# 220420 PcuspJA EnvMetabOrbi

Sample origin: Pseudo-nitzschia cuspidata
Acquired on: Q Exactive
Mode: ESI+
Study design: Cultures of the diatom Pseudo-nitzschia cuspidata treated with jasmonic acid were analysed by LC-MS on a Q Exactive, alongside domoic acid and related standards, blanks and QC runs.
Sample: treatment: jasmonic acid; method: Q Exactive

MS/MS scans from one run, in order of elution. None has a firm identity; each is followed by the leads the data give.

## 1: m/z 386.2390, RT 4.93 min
[221.1385,102] "C10H21O5+";
[199.1259,107];
[177.1124,265] "C8H17O4+";
[155.0991,79];
[147.0655,62] "C6H11O4+";
[146.0940,54];
[133.0861,681];
[131.0705,80] "C6H11O3+";
[124.0808,113];
[113.0600,52] "C6H9O2+";
[103.0754,162] "C5H11O2+";
[103.0391,883] "C4H7O3+";
[102.0677,173];
[89.0599,1000] "C4H9O2+";
[87.0442,392] "C4H7O2+";
[80.0547,165]
Assignment: C16H36NO9+; most likely C16H32O9 as [M+NH4]+. No structure assigned.

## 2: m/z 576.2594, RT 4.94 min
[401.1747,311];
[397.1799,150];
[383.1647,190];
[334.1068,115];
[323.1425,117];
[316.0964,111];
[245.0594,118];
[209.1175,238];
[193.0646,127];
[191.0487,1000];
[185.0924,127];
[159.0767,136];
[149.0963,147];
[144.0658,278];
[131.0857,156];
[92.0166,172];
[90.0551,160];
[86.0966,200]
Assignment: By mass alone: 159.0767 C6H11N2O3+, 149.0963 C10H13O+, 144.0658 C6H10NO3+, 90.0551 C3H8NO2+, 86.0966 C5H12N+. Possible markers: 86.0966 (leucine or isoleucine immonium).

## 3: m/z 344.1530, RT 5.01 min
[344.1529,1000] "precursor";
[326.1424,964] "C16H24NO4S+";
[309.1331,122];
[252.1056,286] "C13H18NO2S+";
[237.0943,95] "C13H17O2S+";
[223.1330,513] "C13H19O3+";
[221.1179,110] "C13H17O3+";
[205.1226,177] "C13H17O2+";
[191.1068,215] "C12H15O2+";
[188.0742,460] "C8H14NO2S+";
[181.0681,109] "C10H13OS+";
[169.0863,96] "C9H13O3+";
[163.1120,143] "C11H15O+";
[149.0963,286] "C10H13O+";
[145.1013,295] "C11H13+";
[131.0856,473];
[121.1012,125];
[84.0810,125] "C5H10N+"
Assignment: C16H26NO5S+; most likely C16H25NO5S as [M+H]+. No structure assigned.

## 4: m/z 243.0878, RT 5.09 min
[243.0878,1000] "precursor";
[218.0927,11];
[216.0770,161] "C11H10N3O2+";
[207.1017,17];
[200.0818,34] "C11H10N3O+";
[198.0661,24] "C11H8N3O+";
[179.1068,71];
[174.1027,12];
[172.0870,164] "C10H10N3+";
[165.0912,32];
[161.0963,17];
[147.0805,11] "C10H11O+";
[133.1013,21];
[119.0856,40] "C9H11+";
[115.0753,13];
[97.0649,14];
[91.0543,12] "C7H7+";
[83.0493,12] "C5H7O+"
Assignment: Likely lumichrome, Cc1cc2nc3[nH]c(=O)[nH]c(=O)c3nc2cc1C or a close isomer (C12H10N4O2, [M+H]+).

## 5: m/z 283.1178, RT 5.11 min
[283.1179,1000] "precursor";
[251.0916,406] "C13H15O5+";
[247.1306,28];
[247.0944,450];
[233.0809,42] "C13H13O4+";
[223.0969,284] "C12H15O4+";
[219.0654,67] "C12H11O4+";
[209.0810,209] "C11H13O4+";
[207.1017,42] "C12H15O3+";
[205.1227,28] "C13H17O2+";
[205.0865,30] "C12H13O3+";
[191.0703,346] "C11H11O3+";
[177.0548,130] "C10H9O3+";
[165.0912,51] "C10H13O2+";
[163.0753,68] "C10H11O2+";
[149.0598,35] "C9H9O2+";
[119.0858,33] "C9H11+";
[97.0649,44] "C6H9O+"
Assignment: C14H19O6+; most likely C14H18O6 as [M+H]+. No structure assigned.

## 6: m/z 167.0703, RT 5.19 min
[167.0705,1000] "precursor";
[149.0963,76];
[149.0599,72] "C9H9O2+";
[139.0755,164] "C8H11O2+";
[135.0442,150] "C8H7O2+";
[125.0599,119] "C7H9O2+";
[121.1013,43];
[121.0649,124] "C8H9O+";
[111.0806,128] "C7H11O+";
[107.0856,93];
[107.0493,196] "C7H7O+";
[105.0699,26] "C8H9+";
[102.9704,49];
[97.0649,70] "C6H9O+";
[95.0493,30] "C6H7O+";
[93.0700,64] "C7H9+";
[84.9599,332];
[79.0545,191] "C6H7+"
Assignment: C9H11O3+; most likely C9H10O3 as [M+H]+. No structure assigned.

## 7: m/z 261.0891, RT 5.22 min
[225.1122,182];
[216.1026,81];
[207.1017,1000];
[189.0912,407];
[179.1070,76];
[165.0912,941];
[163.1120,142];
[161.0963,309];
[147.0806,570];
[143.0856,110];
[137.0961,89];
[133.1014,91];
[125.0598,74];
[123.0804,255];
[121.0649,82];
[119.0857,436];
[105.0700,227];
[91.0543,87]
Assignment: Formula candidates: C12H18ClO4+, score 0.09. Precursor loses HCl to 225.1122, H3PO4 to 163.1120. By mass alone: 165.0912 C10H13O2+, 163.1120 C11H15O+, 143.0856 C11H11+, 137.0961 C9H13O+, 125.0598 C7H9O2+, 121.0649 C8H9O+, 119.0857 C9H11+, 105.0700 C8H9+, 91.0543 C7H7+.

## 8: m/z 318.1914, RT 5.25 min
[283.1542,259] "C15H23O5+";
[269.1022,245];
[265.1439,371] "C15H21O4+";
[251.0914,218];
[237.1479,237] "C14H21O3+";
[237.1123,286] "C13H17O4+";
[223.0969,294] "C12H15O4+";
[219.1383,273] "C14H19O2+";
[211.0603,1000];
[195.1014,295];
[183.0655,229];
[165.0549,668] "C9H9O3+";
[155.0703,224] "C8H11O3+";
[139.0756,321] "C8H11O2+";
[137.0599,347] "C8H9O2+";
[137.0235,412] "C7H5O3+";
[123.0806,196];
[97.0649,274] "C6H9O+"
Assignment: Tentative composition C15H28NO6+. The call may need more than this one scan.

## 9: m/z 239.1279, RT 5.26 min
[239.1276,156] "precursor";
[221.1174,130] "C13H17O3+";
[207.1018,431] "C12H15O3+";
[189.0912,187] "C12H13O2+";
[179.1069,147] "C11H15O2+";
[165.0912,147] "C10H13O2+";
[163.1119,184] "C11H15O+";
[161.0963,216] "C11H13O+";
[151.0757,79] "C9H11O2+";
[147.0806,210] "C10H11O+";
[143.0857,81] "C11H11+";
[137.0962,93] "C9H13O+";
[137.0600,70] "C8H9O2+";
[133.1013,80];
[126.0915,1000];
[119.0857,183] "C9H11+";
[105.0700,78] "C8H9+";
[98.0966,320]
Assignment: The ion is C13H19O4+.
Candidates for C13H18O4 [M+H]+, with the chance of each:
  0.08 COC(=O)CCCC=CCC1=CC(O)CC1=O
  0.03 COC(=O)CCC1(C)C2C=C(C(=O)O)CCC21
  0.89 other

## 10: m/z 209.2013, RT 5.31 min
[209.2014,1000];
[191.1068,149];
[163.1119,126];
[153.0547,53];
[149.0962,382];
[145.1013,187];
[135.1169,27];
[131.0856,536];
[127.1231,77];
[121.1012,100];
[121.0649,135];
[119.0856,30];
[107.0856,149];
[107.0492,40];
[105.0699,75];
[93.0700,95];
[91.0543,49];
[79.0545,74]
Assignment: Tentative composition C13H25N2+. The call may need more than this one scan. Some main peaks are unassigned, so the spectrum may be mixed.

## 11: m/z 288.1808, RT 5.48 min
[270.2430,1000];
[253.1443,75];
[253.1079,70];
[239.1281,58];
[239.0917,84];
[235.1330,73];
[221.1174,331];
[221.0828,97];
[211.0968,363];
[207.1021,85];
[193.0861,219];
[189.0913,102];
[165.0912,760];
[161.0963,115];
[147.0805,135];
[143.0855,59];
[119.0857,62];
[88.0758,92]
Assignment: Tentative composition C14H26NO5+. A better scan would help confirm this.

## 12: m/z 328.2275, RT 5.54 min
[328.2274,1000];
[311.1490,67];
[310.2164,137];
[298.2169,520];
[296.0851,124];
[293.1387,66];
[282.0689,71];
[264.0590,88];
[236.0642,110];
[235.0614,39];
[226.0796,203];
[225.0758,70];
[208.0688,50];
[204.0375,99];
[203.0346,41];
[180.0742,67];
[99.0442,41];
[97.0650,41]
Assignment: Tentative composition C21H30NO2+.

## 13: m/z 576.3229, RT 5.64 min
[415.1900,69];
[397.1767,47];
[223.1332,69] "C13H19O3+";
[191.0486,179];
[161.0811,111] "C7H13O4+";
[131.0858,47];
[120.0808,44];
[117.0547,1000] "C5H9O3+";
[86.0966,130]
Assignment: Tentative composition C24H50NO14+.
Candidates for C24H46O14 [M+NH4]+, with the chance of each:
  0.45 O=C(O)CCOCCOCCOCCOCCOCCOCCOCCOCCOCCOCCC(=O)O
  0.55 other

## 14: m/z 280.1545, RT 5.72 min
[262.1494,49];
[203.0912,74];
[189.0762,92];
[176.1073,45] "C11H14NO+";
[165.0911,67] "C10H13O2+";
[157.0498,1000] "C7H9O4+";
[146.0893,148];
[145.0860,164] "C7H13O3+";
[143.0341,228] "C6H7O4+";
[133.0497,77] "C5H9O4+";
[129.0183,45] "C5H5O4+";
[125.0963,87] "C8H13O+";
[109.1014,173] "C8H13+";
[105.0185,46] "C3H5O4+";
[87.0441,49] "C4H7O2+"
Assignment: Tentative composition C15H22NO4+.

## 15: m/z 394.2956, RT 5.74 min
[394.2962,1000] "precursor";
[377.1595,53];
[359.1511,45];
[294.2069,737] "C17H28NO3+";
[254.1753,210] "C14H24NO3+";
[237.1487,145] "C14H21O3+";
[151.1122,71] "C10H15O+";
[149.0961,40] "C10H13O+";
[123.1170,36] "C9H15+";
[102.0916,67] "C5H12NO+";
[85.0651,62] "C5H9O+";
[81.0702,35] "C6H9+"
Assignment: Tentative composition C23H40NO4+.

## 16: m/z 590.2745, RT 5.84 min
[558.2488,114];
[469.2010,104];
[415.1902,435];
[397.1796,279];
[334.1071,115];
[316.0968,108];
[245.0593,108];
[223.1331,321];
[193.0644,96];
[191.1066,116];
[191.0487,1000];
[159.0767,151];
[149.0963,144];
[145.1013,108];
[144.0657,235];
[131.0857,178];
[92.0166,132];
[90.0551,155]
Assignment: Formula candidates: C26H44N3O10S+, score 0.71. Under C26H44N3O10S+: peaks explained: 558.2488 C25H40N3O9S+, 469.2010 C22H33N2O7S+, 415.1902 C19H31N2O6S+, 397.1796 C19H29N2O5S+, 334.1071 C12H20N3O6S+, 223.1331 C13H19O3+, 191.1066 C12H15O2+, 159.0767 C6H11N2O3+, 149.0963 C10H13O+, 145.1013 C11H13+, 144.0657 C6H10NO3+, 92.0166 C2H6NOS+, 90.0551 C3H8NO2+. Precursor loses CH4O to 558.2488.

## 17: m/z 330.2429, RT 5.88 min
[330.2430,1000] "precursor";
[313.1648,49];
[295.1546,68];
[277.1439,43];
[267.1591,38];
[249.1490,43];
[235.1331,31];
[235.0973,31];
[229.1829,60] "C16H23N+•";
[217.1222,28] "C14H17O2+";
[185.0809,39];
[169.0861,132];
[167.0701,38];
[137.0962,40] "C9H13O+";
[123.0805,128];
[113.0598,38] "C6H9O2+";
[109.0649,54] "C7H9O+";
[97.0649,69] "C6H9O+"
Assignment: The ion is C21H32NO2+.

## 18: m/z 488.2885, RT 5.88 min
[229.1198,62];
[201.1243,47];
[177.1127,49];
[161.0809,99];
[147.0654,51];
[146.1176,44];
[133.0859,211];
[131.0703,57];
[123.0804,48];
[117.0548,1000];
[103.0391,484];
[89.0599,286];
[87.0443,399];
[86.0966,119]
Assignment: By mass alone: 161.0809 C7H13O4+, 147.0654 C6H11O4+, 131.0703 C6H11O3+, 117.0548 C5H9O3+, 103.0391 C4H7O3+, 89.0599 C4H9O2+, 87.0443 C4H7O2+, 86.0966 C5H12N+. Possible markers: 89.0599 (polyethylene glycol unit).

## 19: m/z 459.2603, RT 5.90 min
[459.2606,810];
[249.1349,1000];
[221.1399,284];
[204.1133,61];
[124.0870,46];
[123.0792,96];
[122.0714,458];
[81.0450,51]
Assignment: Formula candidates: C24H35N4O5+, score 0.35. By mass alone: 122.0714 C6H8N3+, 81.0450 C4H5N2+.

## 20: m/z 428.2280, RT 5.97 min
[227.1279,774] "C12H19O4+";
[209.1174,1000] "C12H17O3+";
[191.1068,274] "C12H15O2+";
[181.1225,74] "C11H17O2+";
[167.1069,917] "C10H15O2+";
[167.0707,46] "C9H11O3+";
[163.1119,151] "C11H15O+";
[149.0963,409] "C10H13O+";
[145.1013,89] "C11H13+";
[135.0805,54] "C9H11O+";
[131.0857,236];
[121.1012,79];
[121.0649,52] "C8H9O+";
[119.0855,57] "C9H11+";
[107.0857,76] "C8H11+";
[101.0598,85] "C5H9O2+"
Assignment: C21H34NO8+; most likely C21H30O8 as [M+NH4]+. No structure assigned.

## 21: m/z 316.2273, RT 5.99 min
[316.2281,1000] "precursor";
[299.1862,42];
[281.1752,70];
[263.1644,111];
[245.1539,65] "C16H21O2+";
[241.1438,42];
[229.1829,133] "C16H23N+•";
[217.1588,33] "C15H21O+";
[214.1591,62] "C15H20N+";
[171.1019,89];
[153.0912,84] "C9H13O2+";
[141.0911,37] "C8H13O2+";
[125.0963,62] "C8H13O+";
[121.1012,31];
[113.0599,129] "C6H9O2+";
[111.0806,104] "C7H11O+";
[107.0856,42] "C8H11+";
[97.0649,41] "C6H9O+"
Assignment: C20H30NO2+; most likely C20H29NO2 as [M+H]+. No structure assigned.

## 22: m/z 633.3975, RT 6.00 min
[355.2348,70] "C17H31N4O4+";
[340.2606,201] "C18H34N3O3+";
[294.1455,139] "C14H20N3O4+";
[261.1604,133] "C15H21N2O2+";
[242.1500,115] "C11H20N3O3+";
[233.1648,219] "C14H21N2O+";
[227.1759,532] "C12H23N2O2+";
[224.1403,66] "C11H18N3O2+";
[214.1555,189] "C10H20N3O2+";
[205.0974,80] "C11H13N2O2+";
[199.1807,446] "C11H23N2O+";
[197.1294,116] "C10H17N2O2+";
[196.1450,141] "C10H18N3O+";
[147.0767,70] "C5H11N2O3+";
[129.0658,90] "C5H9N2O2+";
[120.0809,357] "C8H10N+";
[86.0966,1000] "C5H12N+";
[84.0445,58] "C4H6NO+"
Assignment: C32H53N6O7+; most likely C32H52N6O7 as [M+H]+. No structure assigned.

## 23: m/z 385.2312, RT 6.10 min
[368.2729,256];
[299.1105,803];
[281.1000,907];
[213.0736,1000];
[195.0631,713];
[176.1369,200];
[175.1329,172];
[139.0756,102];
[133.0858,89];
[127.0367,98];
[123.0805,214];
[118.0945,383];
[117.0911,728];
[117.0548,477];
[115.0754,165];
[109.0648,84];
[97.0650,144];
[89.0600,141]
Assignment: By mass alone: 139.0756 C8H11O2+, 117.0911 C6H13O2+, 117.0548 C5H9O3+, 115.0754 C6H11O2+, 109.0648 C7H9O+, 97.0650 C6H9O+, 89.0600 C4H9O2+.

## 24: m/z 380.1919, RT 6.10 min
[277.1287,135] "C12H21O7+";
[259.1179,268] "C12H19O6+";
[241.1065,51];
[237.0964,50] "C9H17O7+";
[191.0916,286] "C8H15O5+";
[179.0917,82] "C7H15O5+";
[173.0811,443] "C8H13O4+";
[155.0705,767] "C8H11O3+";
[127.1119,193] "C8H15O+";
[117.0547,861] "C5H9O3+";
[109.1013,351] "C8H13+";
[105.0548,217] "C4H9O3+";
[103.0391,88] "C4H7O3+";
[87.0442,1000] "C4H7O2+"
Assignment: [M+NH4]+ of C16H26O9; best candidate, uncertain: CC(O)CC(=O)OC(C)CC(=O)OC(C)CC(=O)OC(C)CC(=O)O.
Candidates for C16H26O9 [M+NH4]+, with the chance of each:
  0.67 CC(O)CC(=O)OC(C)CC(=O)OC(C)CC(=O)OC(C)CC(=O)O
  0.33 other

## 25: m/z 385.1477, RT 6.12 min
[385.1452,1000] "precursor";
[368.2732,412];
[299.1105,261] "C12H20NaO7+";
[281.0998,281] "C12H18NaO6+";
[234.1788,81];
[213.0739,323] "C8H14NaO5+";
[195.0628,195] "C8H12NaO4+";
[176.1366,263];
[175.1332,260] "C9H19O3+";
[139.0757,87] "C8H11O2+";
[123.0807,155];
[118.0945,358];
[117.0912,897] "C6H13O2+";
[117.0549,94] "C5H9O3+";
[115.0756,120] "C6H11O2+";
[109.0645,65] "C7H9O+";
[97.0649,129] "C6H9O+";
[89.0596,61] "C4H9O2+"
Assignment: [M+Na]+ of C16H26O9; best candidate, uncertain: CC(O)CC(=O)OC(C)CC(=O)OC(C)CC(=O)OC(C)CC(=O)O. This ion alone may not settle the call.
